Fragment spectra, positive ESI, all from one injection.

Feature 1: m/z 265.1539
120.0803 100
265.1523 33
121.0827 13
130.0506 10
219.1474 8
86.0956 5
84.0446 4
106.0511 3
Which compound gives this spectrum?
The ion is C14H21N2O3+. This scan alone may not settle the call. RT = 2.1 min

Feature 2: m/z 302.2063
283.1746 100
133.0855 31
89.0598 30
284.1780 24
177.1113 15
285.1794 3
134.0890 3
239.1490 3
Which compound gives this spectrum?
Probably not a sample metabolite as such: magnesium adduct ion, MgC16H31O2Na+. RT = 2.1 min

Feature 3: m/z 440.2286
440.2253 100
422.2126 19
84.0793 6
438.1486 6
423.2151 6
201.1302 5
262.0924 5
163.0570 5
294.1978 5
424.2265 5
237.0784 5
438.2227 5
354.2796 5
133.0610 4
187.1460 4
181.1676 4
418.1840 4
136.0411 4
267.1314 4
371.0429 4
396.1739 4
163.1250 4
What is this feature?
Unassigned. RT = 2.0 min

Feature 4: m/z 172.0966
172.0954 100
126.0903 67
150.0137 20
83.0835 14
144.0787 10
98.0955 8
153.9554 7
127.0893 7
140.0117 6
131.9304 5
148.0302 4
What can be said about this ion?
Neutral losses: CH2O2 to 126.0903, C2H2O3 to 98.0955. C8H14NO3+; most likely C8H13NO3 as [M+H]+. No structure assigned. Likely class: Carboxylic acids and derivatives. This scan alone may not settle the call. RT = 2.2 min

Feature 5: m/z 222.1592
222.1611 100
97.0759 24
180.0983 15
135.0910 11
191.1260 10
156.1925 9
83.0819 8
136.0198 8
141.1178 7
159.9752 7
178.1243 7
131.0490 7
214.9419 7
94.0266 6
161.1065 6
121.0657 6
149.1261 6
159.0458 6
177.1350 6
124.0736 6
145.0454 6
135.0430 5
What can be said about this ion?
By mass alone: 161.1065 C10H13N2+, 135.0910 C8H11N2+, 97.0759 C5H9N2+. RT = 2.3 min

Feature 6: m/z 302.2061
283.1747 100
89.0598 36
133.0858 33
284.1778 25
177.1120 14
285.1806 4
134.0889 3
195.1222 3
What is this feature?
Probably not a sample metabolite as such: magnesium adduct ion, MgC16H31O2Na+. RT = 2.1 min

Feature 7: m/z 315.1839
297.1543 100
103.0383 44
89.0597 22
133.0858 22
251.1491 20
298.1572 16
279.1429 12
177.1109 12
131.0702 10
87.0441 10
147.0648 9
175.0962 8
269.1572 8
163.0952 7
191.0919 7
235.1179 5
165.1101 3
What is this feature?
Probably not a sample metabolite as such: magnesium adduct ion, MgC15H31O3S+. RT = 2.1 min

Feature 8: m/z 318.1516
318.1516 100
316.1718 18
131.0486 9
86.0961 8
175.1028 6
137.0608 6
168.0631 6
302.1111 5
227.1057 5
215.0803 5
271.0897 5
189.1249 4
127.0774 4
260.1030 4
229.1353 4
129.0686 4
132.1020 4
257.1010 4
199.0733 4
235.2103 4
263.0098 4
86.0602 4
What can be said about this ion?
By mass alone: 132.1020 C6H14NO2+, 86.0961 C5H12N+, 86.0602 C4H8NO+. Possible markers: 86.0961 (leucine or isoleucine immonium). RT = 2.1 min

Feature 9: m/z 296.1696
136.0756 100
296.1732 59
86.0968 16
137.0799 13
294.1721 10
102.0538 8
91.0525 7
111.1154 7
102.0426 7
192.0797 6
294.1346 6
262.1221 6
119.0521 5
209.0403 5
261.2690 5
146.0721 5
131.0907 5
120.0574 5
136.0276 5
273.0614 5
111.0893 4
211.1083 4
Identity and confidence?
By mass alone: 136.0756 C8H10NO+, 102.0538 C4H8NO2+, 86.0968 C5H12N+. Possible markers: 136.0756 (tyrosine immonium), 86.0968 (leucine or isoleucine immonium). Tentative formulas, best first: C12H26NO7+, score 0.30; C16H26NO2S+, score 0.08. RT = 2.1 min

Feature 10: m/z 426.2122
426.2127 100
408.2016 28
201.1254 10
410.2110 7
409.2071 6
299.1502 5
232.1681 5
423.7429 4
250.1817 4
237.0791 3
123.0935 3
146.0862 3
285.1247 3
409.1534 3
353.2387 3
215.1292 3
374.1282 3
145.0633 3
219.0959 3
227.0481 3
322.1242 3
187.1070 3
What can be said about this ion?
Neutral losses: H2O to 408.2016. Fragments: 408.2016 C21H30NO7+, 232.1681 C15H22NO+, 145.0633 C10H9O+. Best ion formula, uncertain: C21H32NO8+. RT = 2.0 min

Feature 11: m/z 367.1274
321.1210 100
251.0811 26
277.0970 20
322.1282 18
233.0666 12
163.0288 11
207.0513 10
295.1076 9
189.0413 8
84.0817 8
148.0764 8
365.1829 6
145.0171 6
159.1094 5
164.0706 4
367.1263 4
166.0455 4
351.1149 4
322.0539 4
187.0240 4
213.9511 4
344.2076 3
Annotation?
Neutral losses: CH2O2 to 321.1210. C20H19N2O5+; most likely C20H18N2O5 as [M+H]+. No structure assigned. This scan alone may not settle the call. RT = 2.1 min

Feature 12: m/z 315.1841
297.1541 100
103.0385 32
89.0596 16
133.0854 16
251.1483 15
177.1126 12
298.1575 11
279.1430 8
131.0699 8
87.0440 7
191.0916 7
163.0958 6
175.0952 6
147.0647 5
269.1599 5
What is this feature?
Probably not a sample metabolite as such: magnesium adduct ion, MgC15H31O3S+. RT = 2.2 min

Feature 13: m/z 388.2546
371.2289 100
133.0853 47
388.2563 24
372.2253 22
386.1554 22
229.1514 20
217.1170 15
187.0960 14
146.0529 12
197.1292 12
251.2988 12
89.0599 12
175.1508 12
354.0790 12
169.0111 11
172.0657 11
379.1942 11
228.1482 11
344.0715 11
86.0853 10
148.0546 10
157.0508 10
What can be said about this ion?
Neutral losses: NH3 to 371.2289. Best ion formula, uncertain: C16H38NO9+. The call may need more than this one scan. RT = 2.3 min

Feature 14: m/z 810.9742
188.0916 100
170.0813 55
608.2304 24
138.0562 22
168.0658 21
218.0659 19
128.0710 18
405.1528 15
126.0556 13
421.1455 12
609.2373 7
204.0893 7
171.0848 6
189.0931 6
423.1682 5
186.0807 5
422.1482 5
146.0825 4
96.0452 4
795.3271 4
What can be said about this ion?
By mass alone: 170.0813 C8H12NO3+, 168.0658 C8H10NO3+, 128.0710 C6H10NO2+. RT = 2.0 min

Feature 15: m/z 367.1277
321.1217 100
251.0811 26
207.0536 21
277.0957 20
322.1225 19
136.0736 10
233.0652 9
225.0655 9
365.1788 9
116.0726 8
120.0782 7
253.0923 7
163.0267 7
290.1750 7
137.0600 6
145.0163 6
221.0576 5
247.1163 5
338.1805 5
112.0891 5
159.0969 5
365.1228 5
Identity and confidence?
Neutral losses: CH2O2 to 321.1217. C20H19N2O5+; most likely C20H18N2O5 as [M+H]+. No structure assigned. This scan alone may not settle the call. RT = 2.2 min

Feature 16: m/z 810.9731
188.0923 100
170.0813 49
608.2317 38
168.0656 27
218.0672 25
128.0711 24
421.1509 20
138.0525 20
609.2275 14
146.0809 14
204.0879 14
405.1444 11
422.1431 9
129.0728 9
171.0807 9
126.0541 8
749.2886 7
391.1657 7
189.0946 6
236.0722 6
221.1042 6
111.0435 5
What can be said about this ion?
By mass alone: 170.0813 C8H12NO3+, 168.0656 C8H10NO3+, 128.0711 C6H10NO2+. RT = 2.0 min

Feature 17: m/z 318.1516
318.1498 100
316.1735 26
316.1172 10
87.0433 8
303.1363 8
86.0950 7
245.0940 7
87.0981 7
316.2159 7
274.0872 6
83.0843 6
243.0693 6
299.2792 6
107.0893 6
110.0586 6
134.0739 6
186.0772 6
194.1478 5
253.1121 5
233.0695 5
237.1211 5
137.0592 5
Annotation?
By mass alone: 87.0433 C4H7O2+, 83.0843 C6H11+. RT = 2.1 min

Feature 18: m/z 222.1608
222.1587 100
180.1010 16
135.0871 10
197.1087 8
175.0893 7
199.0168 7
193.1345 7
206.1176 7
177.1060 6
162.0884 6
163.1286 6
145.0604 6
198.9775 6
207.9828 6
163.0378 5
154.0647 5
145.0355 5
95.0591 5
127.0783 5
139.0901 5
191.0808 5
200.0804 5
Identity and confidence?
No confident match or formula. RT = 2.2 min

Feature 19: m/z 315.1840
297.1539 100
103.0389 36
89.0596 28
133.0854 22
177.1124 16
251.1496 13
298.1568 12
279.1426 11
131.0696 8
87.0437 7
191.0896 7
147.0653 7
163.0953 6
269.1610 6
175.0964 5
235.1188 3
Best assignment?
Probably not a sample metabolite as such: magnesium adduct ion, MgC15H31O3S+. RT = 2.2 min

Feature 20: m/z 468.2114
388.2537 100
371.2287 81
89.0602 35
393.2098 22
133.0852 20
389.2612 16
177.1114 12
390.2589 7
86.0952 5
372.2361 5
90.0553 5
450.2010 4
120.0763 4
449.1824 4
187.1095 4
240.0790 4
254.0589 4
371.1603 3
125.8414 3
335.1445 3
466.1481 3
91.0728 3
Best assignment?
Neutral losses: SO3 to 388.2537. By mass alone: 89.0602 C4H9O2+, 86.0952 C5H12N+. Possible markers: 89.0602 (polyethylene glycol unit). RT = 2.3 min

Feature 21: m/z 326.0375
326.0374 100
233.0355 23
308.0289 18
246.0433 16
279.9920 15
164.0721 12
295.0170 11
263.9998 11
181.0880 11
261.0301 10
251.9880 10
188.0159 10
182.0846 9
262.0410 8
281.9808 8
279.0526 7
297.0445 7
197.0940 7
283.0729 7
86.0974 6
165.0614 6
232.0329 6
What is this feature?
Assigned ions: 263.9998 C9H6N5OS2+, 246.0433 C10H8N5OS+. [M+H]+ of C11H11N5O3S2, probably Urothion, CSc1c(C(O)CO)sc2nc3nc(N)[nH]c(=O)c3nc12. RT = 2.0 min

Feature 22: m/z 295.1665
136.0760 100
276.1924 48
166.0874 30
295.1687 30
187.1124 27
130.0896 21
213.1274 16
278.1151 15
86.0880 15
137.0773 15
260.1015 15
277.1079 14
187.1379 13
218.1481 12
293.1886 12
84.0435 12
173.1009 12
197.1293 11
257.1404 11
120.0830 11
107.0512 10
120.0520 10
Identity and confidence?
The ion is C15H23N2O4+. This scan alone may not settle the call. RT = 2.0 min

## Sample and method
Organism or sample type: Homo sapiens
Instrument: maXis
Preparation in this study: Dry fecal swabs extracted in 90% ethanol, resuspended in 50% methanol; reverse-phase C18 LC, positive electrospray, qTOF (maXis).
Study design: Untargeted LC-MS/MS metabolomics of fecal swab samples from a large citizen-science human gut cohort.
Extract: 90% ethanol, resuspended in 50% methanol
Material: feces
Clinical group: healthy
Data set: AmericanGut3K dataset
Repository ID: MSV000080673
